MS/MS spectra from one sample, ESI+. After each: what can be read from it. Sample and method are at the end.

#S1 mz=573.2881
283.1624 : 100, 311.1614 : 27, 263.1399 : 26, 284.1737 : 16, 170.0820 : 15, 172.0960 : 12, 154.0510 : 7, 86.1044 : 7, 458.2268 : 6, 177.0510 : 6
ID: Best ion formula, uncertain: C29H41N4O8+. A better scan would help confirm this. Confidence 0.71. Retention 5.1 min.
Fragment ions: 154.0510 C7H8NO3+ | 170.0820 C8H12NO3+ | 177.0510 C5H9N2O5+ | 263.1399 C14H19N2O3+ | 283.1624 C9H23N4O6+ | 284.1737 C14H24N2O4+• | 311.1614 C15H23N2O5+ | 458.2268 C24H32N3O6+

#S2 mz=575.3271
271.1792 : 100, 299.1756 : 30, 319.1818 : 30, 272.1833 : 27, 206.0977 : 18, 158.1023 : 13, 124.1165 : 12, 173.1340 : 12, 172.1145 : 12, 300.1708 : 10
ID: By mass alone: 173.1340 C13H17+. Retention 5.9 min.

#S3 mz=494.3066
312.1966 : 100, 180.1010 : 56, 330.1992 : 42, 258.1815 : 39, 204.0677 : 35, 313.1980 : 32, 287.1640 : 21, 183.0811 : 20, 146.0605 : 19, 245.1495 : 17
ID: Not annotated. Retention 4.7 min.

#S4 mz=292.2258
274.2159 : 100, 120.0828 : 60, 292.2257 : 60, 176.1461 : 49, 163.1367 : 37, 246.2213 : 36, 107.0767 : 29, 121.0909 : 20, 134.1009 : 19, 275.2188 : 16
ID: Best ion formula, uncertain: C18H30NO2+. A better scan would help confirm this. Retention 4.6 min.

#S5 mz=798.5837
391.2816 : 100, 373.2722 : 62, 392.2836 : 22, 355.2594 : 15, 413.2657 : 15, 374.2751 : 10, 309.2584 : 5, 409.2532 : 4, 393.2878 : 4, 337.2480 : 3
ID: The ion is C48H80NO8+. Another ion of the same compound would help confirm this. Retention 5.9 min.

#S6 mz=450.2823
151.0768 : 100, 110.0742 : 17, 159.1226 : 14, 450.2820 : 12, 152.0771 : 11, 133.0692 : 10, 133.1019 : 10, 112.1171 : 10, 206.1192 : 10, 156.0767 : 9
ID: Best ion formula, uncertain: C25H40NO6+. Confidence 0.80. Retention 4.9 min.
Fragment ions: 133.1019 C10H13+ | 151.0768 C9H11O2+ | 206.1192 C12H16NO2+ | 450.2820 precursor

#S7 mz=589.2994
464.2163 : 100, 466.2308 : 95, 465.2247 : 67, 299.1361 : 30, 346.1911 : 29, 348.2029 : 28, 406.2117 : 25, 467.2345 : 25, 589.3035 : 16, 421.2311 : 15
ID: Likely formula C33H40N4O6 ([M+H]+, ion C33H41N4O6+). Likely class: Tetrapyrroles and derivatives. Confidence 0.85. Retention 4.9 min.
Fragment ions: 299.1361 C12H19N4O5+ | 346.1911 C22H24N3O+ | 406.2117 C24H28N3O3+ | 464.2163 C26H30N3O5+ | 465.2247 C28H33O6+ | 466.2308 C26H32N3O5+
Ranked candidates for C33H40N4O6 [M+H]+: CC=C1C(=CC2=NC(=Cc3[nH]c(CC4NC(=O)C(CC)=C4C)c(C)c3CCC(=O)O)C(CCC(=O)O)=C2C)NC(=O)C1C (in silico): 0.13 | none of these: 0.87

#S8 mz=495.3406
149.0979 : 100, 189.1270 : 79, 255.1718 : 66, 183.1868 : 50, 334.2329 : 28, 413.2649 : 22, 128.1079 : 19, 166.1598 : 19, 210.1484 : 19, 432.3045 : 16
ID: Best ion formula, uncertain: C27H47N2O6+. A better scan would help confirm this. Confidence 0.81. Retention 5.5 min.
Fragment ions: 128.1079 C7H14NO+ | 166.1598 C11H20N+ | 183.1868 C11H23N2+ | 189.1270 C13H17O+ | 210.1484 C12H20NO2+ | 255.1718 C13H23N2O3+ | 413.2649 C21H37N2O6+ loss of C6H10

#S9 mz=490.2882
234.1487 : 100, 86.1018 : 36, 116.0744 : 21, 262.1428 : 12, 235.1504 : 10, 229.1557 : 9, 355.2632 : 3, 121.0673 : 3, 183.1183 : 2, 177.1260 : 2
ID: Best ion formula, uncertain: C26H40N3O6+. A better scan would help confirm this. Confidence 0.82. Retention 5.0 min.
Fragment ions: 229.1557 C11H21N2O3+ | 234.1487 C14H20NO2+ | 262.1428 C15H20NO3+

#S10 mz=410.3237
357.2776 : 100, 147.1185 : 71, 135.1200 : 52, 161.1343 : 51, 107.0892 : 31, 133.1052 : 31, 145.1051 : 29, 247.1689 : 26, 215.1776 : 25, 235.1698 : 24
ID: The ion is C24H44NO4+. A better scan would help confirm this. Much of the strong signal is not assigned to this ion. Retention 5.8 min.

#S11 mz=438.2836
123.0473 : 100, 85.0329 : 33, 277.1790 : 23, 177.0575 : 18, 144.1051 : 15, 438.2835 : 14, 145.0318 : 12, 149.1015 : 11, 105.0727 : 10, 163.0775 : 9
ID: Best ion formula, uncertain: C24H40NO6+. A better scan would help confirm this. Much of the strong signal is not assigned to this ion. Retention 4.9 min.

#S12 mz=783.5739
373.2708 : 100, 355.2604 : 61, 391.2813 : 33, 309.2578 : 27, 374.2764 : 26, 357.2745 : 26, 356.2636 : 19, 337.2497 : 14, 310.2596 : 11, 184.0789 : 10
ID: Best ion formula, uncertain: C48H79O8+. The call may need more than this one scan. Retention 5.9 min.

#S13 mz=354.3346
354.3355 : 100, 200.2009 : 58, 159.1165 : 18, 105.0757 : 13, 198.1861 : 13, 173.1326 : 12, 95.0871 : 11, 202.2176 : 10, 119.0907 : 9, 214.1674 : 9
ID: Best ion formula, uncertain: C22H44NO2+. Confidence 0.88. Retention 4.9 min.
Fragment ions: 159.1165 C12H15+ | 173.1326 C13H17+ | 198.1861 C12H24NO+ | 200.2009 C12H26NO+ | 202.2176 C12H28NO+ | 354.3355 precursor

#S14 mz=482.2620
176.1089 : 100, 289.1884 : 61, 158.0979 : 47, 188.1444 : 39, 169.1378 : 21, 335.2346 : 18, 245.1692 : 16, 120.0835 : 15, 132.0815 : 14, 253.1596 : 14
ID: By mass alone: 158.0979 C11H12N+, 132.0815 C9H10N+. Retention 5.2 min.

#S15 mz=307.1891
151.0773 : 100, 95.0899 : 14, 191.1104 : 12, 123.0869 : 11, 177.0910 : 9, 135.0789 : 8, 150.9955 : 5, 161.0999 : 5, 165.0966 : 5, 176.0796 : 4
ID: The ion is C18H27O4+. A better scan would help confirm this. Much of the strong signal is not assigned to this ion. Retention 5.8 min.

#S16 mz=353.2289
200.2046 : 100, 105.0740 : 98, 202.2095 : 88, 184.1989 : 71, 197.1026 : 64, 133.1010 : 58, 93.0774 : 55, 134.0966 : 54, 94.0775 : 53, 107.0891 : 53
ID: Best ion formula, uncertain: C20H33O5+. Much of the strong signal is not assigned to this ion. Retention 4.9 min.

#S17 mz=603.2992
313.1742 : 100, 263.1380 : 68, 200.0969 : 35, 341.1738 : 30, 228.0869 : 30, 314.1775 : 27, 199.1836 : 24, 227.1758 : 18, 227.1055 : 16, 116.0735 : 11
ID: Best ion formula, uncertain: C30H43N4O9+. Confidence 0.53. Retention 4.5 min.
Fragment ions: 227.1758 C12H23N2O2+ | 228.0869 C10H14NO5+ | 263.1380 C14H19N2O3+

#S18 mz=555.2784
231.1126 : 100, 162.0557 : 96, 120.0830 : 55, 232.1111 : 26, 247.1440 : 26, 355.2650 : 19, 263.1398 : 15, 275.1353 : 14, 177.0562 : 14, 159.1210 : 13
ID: Likely formula C29H38N4O7 ([M+H]+, ion C29H39N4O7+). A better scan would help confirm this. Confidence 0.81. Retention 4.9 min.
Fragment ions: 162.0557 C9H8NO2+ | 177.0562 C10H9O3+ | 231.1126 C13H15N2O2+ | 232.1111 C17H14N+ | 247.1440 C14H19N2O2+ | 263.1398 C14H19N2O3+ | 275.1353 C10H19N4O5+ | 355.2650 C24H35O2+
Ranked candidates for C29H38N4O7 [M+H]+: CC(C)CC(N)C(=O)NC(C(=O)NC(Cc1ccccc1)C(=O)N1CCCC1C(=O)O)C(O)c1ccc(O)cc1 (in silico): 0.11 | none of these: 0.89

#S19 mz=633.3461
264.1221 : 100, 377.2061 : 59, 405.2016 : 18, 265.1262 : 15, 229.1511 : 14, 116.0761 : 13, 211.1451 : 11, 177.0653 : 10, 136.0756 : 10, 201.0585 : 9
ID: Best ion formula, uncertain: C27H49N6O11+. The call may need more than this one scan. Confidence 0.62. Retention 4.6 min.
Fragment ions: 136.0756 C8H10NO+ | 177.0653 C9H9N2O2+ | 211.1451 C11H19N2O2+ | 405.2016 C16H29N4O8+

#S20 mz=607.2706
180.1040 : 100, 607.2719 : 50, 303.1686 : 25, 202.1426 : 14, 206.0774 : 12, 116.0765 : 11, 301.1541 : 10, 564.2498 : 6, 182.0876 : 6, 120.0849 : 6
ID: Best ion formula, uncertain: C30H40N4NaO8+. Another ion of the same compound would help confirm this. Retention 4.6 min.

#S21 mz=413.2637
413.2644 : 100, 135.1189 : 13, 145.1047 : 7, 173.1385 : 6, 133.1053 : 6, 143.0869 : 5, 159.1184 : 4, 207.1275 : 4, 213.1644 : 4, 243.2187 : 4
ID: Likely formula C24H38O4 ([M+Na]+, ion C24H38NaO4+). Retention 5.9 min.

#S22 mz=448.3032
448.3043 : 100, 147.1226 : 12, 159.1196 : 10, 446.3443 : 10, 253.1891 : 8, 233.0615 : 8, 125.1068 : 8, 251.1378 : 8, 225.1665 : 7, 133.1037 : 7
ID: The ion is C26H42NO5+. A better scan would help confirm this. Retention 4.9 min.

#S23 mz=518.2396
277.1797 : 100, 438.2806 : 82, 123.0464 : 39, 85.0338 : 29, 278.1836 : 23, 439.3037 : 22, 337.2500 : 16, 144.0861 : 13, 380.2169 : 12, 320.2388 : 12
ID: Best ion formula, uncertain: C24H40NO9S+. A better scan would help confirm this. Much of the strong signal is not assigned to this ion. Retention 4.8 min.

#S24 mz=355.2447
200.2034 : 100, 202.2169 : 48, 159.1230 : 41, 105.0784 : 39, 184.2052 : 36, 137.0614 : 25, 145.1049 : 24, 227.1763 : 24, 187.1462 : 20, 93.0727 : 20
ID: No confident match or formula. Retention 4.8 min.

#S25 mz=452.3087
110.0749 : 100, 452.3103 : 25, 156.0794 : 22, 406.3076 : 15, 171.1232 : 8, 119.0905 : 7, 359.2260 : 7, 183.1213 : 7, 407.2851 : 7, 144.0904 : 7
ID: Best ion formula, uncertain: C24H42N3O5+. Much of the strong signal is not assigned to this ion. Retention 4.7 min.

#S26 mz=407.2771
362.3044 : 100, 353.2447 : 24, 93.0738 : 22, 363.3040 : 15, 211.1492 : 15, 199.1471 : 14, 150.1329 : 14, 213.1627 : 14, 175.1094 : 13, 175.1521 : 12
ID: Best ion formula, uncertain: C24H39O5+. Much of the strong signal is not assigned to this ion. Retention 5.4 min.

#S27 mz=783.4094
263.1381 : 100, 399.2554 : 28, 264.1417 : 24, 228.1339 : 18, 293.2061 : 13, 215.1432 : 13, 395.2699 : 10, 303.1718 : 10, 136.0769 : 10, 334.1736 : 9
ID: By mass alone: 136.0769 C8H10NO+. Retention 4.9 min.

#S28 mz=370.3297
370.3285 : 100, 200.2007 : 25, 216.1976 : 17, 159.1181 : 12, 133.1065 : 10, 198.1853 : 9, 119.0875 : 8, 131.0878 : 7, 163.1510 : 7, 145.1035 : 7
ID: Formula candidates: C22H44NO3+ (45% of fragment height). Top candidate: [M+H]+ of C22H43NO3. If C22H44NO3+: main product ions: 216.1976 C12H26NO2+, 200.2007 C12H26NO+, 198.1853 C12H24NO+, 159.1181 C12H15+. Retention 4.9 min.

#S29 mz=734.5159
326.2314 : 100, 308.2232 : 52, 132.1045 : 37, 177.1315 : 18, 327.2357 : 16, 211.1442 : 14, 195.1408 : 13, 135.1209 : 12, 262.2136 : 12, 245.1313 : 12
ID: No annotation. Retention 5.0 min.

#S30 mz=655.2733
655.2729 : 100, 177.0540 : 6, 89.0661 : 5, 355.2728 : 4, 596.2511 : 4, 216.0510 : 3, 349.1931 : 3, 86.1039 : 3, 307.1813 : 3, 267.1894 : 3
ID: Best ion formula, uncertain: C36H39N4O8+. A better scan would help confirm this. Confidence 0.76. Retention 5.4 min.
Fragment ions: 177.0540 C10H9O3+ | 216.0510 C8H10NO6+ | 307.1813 C20H23N2O+ | 596.2511 C35H36N2O7+• | 655.2729 precursor

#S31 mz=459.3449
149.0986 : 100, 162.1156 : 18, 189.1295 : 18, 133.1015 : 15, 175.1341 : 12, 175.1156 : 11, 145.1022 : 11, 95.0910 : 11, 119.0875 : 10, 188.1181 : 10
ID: Best ion formula, uncertain: C29H47O4+. Much of the strong signal is not assigned to this ion. Retention 5.5 min.

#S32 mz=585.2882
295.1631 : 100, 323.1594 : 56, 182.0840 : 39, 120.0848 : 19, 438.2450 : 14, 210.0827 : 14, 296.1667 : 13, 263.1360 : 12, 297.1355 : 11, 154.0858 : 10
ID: Likely formula C30H40N4O8 ([M+H]+, ion C30H41N4O8+). A better scan would help confirm this. Confidence 0.71. Retention 4.7 min.
Fragment ions: 154.0858 C8H12NO2+ | 182.0840 C12H10N2+• | 263.1360 C9H19N4O5+ | 323.1594 C16H23N2O5+

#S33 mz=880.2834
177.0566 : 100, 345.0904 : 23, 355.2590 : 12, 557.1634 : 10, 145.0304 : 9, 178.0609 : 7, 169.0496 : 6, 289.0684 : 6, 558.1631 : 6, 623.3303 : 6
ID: Best ion formula, uncertain: C40H50NO21+. Confidence 0.58. Retention 5.3 min.
Fragment ions: 169.0496 C8H9O4+ | 177.0566 C13H7N+• | 345.0904 C25H13O2+ | 557.1634 C28H29O12+

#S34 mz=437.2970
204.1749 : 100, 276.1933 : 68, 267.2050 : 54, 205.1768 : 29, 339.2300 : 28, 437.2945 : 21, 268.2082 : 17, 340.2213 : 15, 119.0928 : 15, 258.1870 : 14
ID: Best ion formula, uncertain: C24H41N2O5+. A better scan would help confirm this. Confidence 0.69. Retention 5.4 min.
Fragment ions: 204.1749 C14H22N+ | 258.1870 C17H24NO+ | 267.2050 C15H27N2O2+

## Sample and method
Organism or sample type: Mus musculus
Acquired on: maXis 4G
This injection: treatment: glycocholic acid gavage; extract: methanol-water (7:3); material: feces
Title: Bile acids gavage experiment
Keywords: bile acids, mice
Accession: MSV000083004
